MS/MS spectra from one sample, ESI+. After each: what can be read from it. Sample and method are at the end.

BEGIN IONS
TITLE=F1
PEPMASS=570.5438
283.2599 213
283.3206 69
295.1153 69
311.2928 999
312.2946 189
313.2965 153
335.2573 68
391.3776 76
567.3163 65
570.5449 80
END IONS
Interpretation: Tentative formulas, best first: C35H72NO4+, score 0.35. Eluted at 688 s.

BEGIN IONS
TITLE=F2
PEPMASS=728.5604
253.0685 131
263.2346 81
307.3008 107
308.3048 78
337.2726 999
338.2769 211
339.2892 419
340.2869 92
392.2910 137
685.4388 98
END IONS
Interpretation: Unknown. Eluted at 675 s.

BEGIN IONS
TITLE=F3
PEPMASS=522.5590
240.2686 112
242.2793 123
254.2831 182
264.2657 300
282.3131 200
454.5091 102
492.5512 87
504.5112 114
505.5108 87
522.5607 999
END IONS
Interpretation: Losses from the precursor: CH2O to 492.5512. Tentative formulas, best first: C35H72NO+, score 0.56. If right, neutral C35H71NO, [M+H]+. If C35H72NO+: peaks explained: 492.5512 C34H70N+, 282.3131 C19H40N+, 264.2657 C18H34N+, 254.2831 C17H36N+, 240.2686 C16H34N+. Eluted at 693 s.

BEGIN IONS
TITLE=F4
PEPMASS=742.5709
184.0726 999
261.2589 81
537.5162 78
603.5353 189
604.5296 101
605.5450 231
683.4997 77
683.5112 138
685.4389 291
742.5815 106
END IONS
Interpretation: C42H81NO7P+; most likely C42H80NO7P as [M+H]+. No structure assigned. Likely class: Glycerophospholipids. Confidence 0.85. Eluted at 687 s.
Peaks: 184.0726 C5H15NO4P+; 603.5353 C39H71O4+; 604.5296 C38H70NO4+; 605.5450 C39H73O4+; 683.4997 C39H72O7P+

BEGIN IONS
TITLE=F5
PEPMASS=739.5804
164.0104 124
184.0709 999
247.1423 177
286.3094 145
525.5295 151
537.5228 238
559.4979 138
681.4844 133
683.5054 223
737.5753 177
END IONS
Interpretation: No confident match or formula. Eluted at 673 s.

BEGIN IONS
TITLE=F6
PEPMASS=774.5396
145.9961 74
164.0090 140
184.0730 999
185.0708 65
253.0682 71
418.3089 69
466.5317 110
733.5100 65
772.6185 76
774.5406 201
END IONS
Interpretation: Ion formula probably C45H77NO7P+. Likely class: Glycerophospholipids. Confidence 0.65. Eluted at 672 s.
Peaks: 164.0090 C4H7NO4P+; 184.0730 C5H15NO4P+; 466.5317 C32H68N+; 733.5100 C43H74O7P+; 774.5406 C45H77NO7P+ precursor

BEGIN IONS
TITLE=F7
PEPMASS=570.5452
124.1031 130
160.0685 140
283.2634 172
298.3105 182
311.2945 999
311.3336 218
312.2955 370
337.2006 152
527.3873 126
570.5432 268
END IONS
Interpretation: Unknown. Eluted at 666 s.

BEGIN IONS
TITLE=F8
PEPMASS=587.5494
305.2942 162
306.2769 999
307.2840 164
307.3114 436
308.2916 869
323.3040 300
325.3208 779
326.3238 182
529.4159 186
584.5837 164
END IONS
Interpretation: C38H71N2O2+; most likely C38H70N2O2 as [M+H]+. No structure assigned. Likely class: Fatty Acyls. Confidence 0.79. Eluted at 689 s.
Candidates for C38H70N2O2 [M+H]+, with the chance of each: CCCCCC=CCC=CCCCCCCCC(=O)NCCNC(=O)CCCCCCCC=CCCCCCCCC: 0.37; N-[2-[[(Z)-octadec-9-enoyl]amino]ethenyl]octadec-9-enamide, CCCCCCCCC=CCCCCCCCC(=O)NC=CNC(=O)CCCCCCCC=CCCCCCCCC: 0.03; not listed: 0.60
Peaks: 305.2942 C20H37N2+; 306.2769 C20H36NO+; 307.3114 C20H39N2+; 308.2916 C20H38NO+; 323.3040 C20H39N2O+; 325.3208 C20H41N2O+

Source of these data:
Organism or sample type: Homo sapiens
Mass spectrometer: maXis
Study design: Sputum from cystic fibrosis patients was cultured at different pH values (5 to 8.5) to see how pH changes the sputum metabolome. Each patient sample is compared across the pH series, with uncultured sputum and a control series (Con) also included.
Treatment: culture in medium at set pH
Material: cystic fibrosis sputum
Clinical group: cystic fibrosis
Dose: pH 5
Data set: WinCF pH Experiment Dec 2015
Keywords: Cystic Fibrosis
MassIVE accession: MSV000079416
